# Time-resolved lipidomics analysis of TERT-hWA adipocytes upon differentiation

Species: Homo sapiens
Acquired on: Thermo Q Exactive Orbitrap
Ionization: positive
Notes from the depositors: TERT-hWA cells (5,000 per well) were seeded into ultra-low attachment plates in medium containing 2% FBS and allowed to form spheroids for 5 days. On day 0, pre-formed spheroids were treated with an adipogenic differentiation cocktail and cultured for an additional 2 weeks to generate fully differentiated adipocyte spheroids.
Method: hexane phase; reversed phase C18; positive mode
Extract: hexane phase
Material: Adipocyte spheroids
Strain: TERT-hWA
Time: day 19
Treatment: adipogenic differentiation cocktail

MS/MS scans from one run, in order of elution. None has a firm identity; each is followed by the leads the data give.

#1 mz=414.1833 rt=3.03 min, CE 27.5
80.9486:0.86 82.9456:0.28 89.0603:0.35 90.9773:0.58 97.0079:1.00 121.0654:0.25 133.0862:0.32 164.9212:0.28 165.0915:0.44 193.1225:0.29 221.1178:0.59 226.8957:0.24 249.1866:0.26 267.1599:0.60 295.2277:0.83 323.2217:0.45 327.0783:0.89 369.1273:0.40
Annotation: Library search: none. No formula scored well. Precursor loses C2H7N to 369.1273. Low-mass fragments fit 133.0862 C6H13O3+, 121.0654 C8H9O+, 89.0603 C4H9O2+. Commonly read as 133.0862 (polyethylene glycol unit), 89.0603 (polyethylene glycol unit), though other structures fit. The spectrum may be mixed.

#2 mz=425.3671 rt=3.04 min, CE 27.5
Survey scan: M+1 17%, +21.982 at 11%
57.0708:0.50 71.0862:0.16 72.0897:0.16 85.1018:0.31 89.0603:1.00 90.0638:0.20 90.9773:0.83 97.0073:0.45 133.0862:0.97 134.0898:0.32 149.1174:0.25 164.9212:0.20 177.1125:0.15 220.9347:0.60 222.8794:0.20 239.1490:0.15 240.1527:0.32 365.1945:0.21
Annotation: The ion is C22H50NO6+. The selected precursor is its M+1 isotope peak.

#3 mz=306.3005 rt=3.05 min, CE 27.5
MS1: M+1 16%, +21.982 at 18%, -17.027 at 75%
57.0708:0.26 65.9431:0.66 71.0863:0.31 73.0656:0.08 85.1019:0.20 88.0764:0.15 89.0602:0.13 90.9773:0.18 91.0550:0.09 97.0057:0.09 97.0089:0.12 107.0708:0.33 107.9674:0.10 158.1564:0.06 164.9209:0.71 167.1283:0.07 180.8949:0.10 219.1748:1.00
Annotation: Tentative composition C17H40NO3+. This scan alone may not settle the call. Much of the strong signal is not assigned to this ion.

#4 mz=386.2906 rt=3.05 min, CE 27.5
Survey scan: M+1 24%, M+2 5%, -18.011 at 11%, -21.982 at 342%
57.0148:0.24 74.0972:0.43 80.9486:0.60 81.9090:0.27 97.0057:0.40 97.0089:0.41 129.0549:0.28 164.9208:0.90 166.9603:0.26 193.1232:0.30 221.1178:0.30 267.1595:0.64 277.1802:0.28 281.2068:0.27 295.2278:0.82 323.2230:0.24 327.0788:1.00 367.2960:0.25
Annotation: Tentative composition C21H40NO5+. This scan alone may not settle the call. Much of the strong signal is not assigned to this ion.

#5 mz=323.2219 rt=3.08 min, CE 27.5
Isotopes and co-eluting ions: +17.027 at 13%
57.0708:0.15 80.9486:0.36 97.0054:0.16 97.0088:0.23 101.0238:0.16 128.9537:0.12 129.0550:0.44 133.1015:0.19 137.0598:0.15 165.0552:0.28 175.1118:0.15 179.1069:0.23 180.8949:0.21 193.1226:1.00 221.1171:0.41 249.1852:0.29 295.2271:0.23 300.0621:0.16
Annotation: Tentative composition C19H31O4+. The call may need more than this one scan. Estimated probability 0.84.
Peaks: 57.0708 C4H9+; 101.0238 C4H5O3+; 129.0550 C6H9O3+; 133.1015 C10H13+; 137.0598 C8H9O2+; 165.0552 C9H9O3+; 175.1118 C12H15O+; 179.1069 C11H15O2+; 193.1226 C12H17O2+; 249.1852 C16H25O2+; 295.2271 C18H31O3+

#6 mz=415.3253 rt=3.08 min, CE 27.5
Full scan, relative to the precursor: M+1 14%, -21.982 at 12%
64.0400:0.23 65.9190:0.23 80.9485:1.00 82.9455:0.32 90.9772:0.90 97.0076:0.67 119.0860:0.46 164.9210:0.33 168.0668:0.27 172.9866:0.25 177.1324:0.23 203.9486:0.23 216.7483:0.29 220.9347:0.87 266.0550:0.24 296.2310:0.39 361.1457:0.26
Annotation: The ion is C23H44NO5+. The selected precursor is its M+1 isotope peak.

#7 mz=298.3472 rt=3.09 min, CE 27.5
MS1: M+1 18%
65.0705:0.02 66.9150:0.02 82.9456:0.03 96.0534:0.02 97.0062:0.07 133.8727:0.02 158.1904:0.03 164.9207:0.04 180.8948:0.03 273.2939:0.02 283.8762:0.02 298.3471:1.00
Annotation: Tentative composition C20H44N+.

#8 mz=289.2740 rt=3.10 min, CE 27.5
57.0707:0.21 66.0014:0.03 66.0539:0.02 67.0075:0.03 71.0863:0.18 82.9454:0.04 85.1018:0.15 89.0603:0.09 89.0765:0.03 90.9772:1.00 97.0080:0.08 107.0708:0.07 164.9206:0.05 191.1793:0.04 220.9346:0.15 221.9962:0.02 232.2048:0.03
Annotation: Ion C17H37O3+, likely [M+H]+ of C17H36O3; structure open. Much of the strong signal is not assigned to this ion. The spectrum may be mixed.

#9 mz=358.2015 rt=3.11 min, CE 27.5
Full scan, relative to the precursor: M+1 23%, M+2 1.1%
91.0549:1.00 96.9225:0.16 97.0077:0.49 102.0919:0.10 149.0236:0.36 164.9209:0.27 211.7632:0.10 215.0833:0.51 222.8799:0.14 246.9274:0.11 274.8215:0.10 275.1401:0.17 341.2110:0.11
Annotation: Tentative composition C21H28NO4+. The call may need more than this one scan. Much of the strong signal is not assigned to this ion.

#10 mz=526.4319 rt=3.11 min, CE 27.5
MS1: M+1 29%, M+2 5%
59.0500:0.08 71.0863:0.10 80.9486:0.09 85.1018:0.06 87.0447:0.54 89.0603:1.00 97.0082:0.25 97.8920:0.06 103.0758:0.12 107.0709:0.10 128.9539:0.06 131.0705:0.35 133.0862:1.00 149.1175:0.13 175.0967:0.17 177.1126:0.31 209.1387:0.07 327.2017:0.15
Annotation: Ion C27H60NO8+, likely [M+NH4]+ of C27H56O8; structure open. Likely class: Organooxygen compounds. Estimated probability 0.86.
Candidates for C27H56O8 [M+NH4]+, with the chance of each: CCCCCCCCCCCCCOCCOCCOCCOCCOCCOCCOCCO 0.26; CC(C)CCCCCCCCCCOCCOCCOCCOCCOCCOCCOCCO 0.07; CCCCCCCCCCCC(C)OCCOCCOCCOCCOCCOCCOCCO (in silico) 0.04; something else 0.63
Peaks: 59.0500 C3H7O+; 71.0863 C5H11+; 85.1018 C6H13+; 87.0447 C4H7O2+; 103.0758 C5H11O2+; 107.0709 C4H11O3+; 131.0705 C6H11O3+; 149.1175 C7H17O3+; 175.0967 C8H15O4+; 209.1387 C9H21O5+; 327.2017 C14H31O8+

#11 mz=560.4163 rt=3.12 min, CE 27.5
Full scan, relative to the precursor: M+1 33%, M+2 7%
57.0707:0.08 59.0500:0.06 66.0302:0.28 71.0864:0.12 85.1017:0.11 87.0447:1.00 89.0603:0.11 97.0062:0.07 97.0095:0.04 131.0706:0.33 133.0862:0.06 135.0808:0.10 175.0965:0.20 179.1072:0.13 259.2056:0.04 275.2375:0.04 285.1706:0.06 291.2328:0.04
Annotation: Tentative composition C30H58NO8+. Estimated probability 0.66.
Peaks: 57.0707 C4H9+; 59.0500 C3H7O+; 71.0864 C5H11+; 85.1017 C6H13+; 87.0447 C4H7O2+; 131.0706 C6H11O3+; 135.0808 C9H11O+; 175.0965 C8H15O4+; 179.1072 C11H15O2+; 285.1706 C15H25O5+; 291.2328 C19H31O2+

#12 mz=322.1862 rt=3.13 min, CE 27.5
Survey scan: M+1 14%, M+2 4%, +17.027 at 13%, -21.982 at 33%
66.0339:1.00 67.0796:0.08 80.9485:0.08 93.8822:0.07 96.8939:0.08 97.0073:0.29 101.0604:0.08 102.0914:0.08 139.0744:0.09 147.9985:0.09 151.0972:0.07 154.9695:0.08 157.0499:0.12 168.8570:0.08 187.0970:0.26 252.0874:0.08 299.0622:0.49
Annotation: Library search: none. No formula scored well. Low-mass fragments fit 151.0972 C6H15O4+, 101.0604 C5H9O2+, 66.0339 C4H4N+.

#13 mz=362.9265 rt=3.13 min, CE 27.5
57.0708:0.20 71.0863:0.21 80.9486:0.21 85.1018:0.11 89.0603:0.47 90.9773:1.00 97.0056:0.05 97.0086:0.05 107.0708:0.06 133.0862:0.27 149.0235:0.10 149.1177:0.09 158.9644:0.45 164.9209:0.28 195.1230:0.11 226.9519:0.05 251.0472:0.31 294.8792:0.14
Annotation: Likely salt cluster ion: C5H5O10Na6+. This scan alone may not settle the call. Estimated probability 0.92. The spectrum may be mixed.

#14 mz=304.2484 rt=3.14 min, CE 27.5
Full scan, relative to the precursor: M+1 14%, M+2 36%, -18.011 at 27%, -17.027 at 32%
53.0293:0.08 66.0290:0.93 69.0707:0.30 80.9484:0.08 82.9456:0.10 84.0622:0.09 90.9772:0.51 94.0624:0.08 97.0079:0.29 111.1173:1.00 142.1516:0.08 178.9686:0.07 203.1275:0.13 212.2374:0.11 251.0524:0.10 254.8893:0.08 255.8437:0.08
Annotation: The ion is C16H34NO4+. This scan alone may not settle the call.

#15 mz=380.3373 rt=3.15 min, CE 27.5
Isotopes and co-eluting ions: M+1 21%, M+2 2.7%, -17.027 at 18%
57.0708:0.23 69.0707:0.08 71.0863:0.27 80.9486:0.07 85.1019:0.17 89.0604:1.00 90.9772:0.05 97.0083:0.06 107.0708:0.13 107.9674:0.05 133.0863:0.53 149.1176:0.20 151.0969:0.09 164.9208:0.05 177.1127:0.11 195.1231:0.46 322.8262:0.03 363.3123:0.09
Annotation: Likely 3,6,9,12-Tetraoxatetracosan-1-ol, CCCCCCCCCCCCOCCOCCOCCOCCO or a close isomer (C20H42O5, [M+NH4]+). Likely class: Organooxygen compounds. Estimated probability 0.78.
Candidates for C20H42O5 [M+NH4]+, with the chance of each: 3,6,9,12-Tetraoxatetracosan-1-ol, CCCCCCCCCCCCOCCOCCOCCOCCO 0.78; 2-[2-[2-[2-(5-methylundecoxy)ethoxy]ethoxy]ethoxy]ethanol, CCCCCCC(C)CCCCOCCOCCOCCOCCO 0.05; something else 0.17
Peaks: 57.0708 C4H9+; 69.0707 C5H9+; 71.0863 C5H11+; 85.1019 C6H13+; 107.0708 C4H11O3+; 149.1176 C7H17O3+; 151.0969 C6H15O4+; 195.1231 C8H19O5+; 363.3123 C20H43O5+
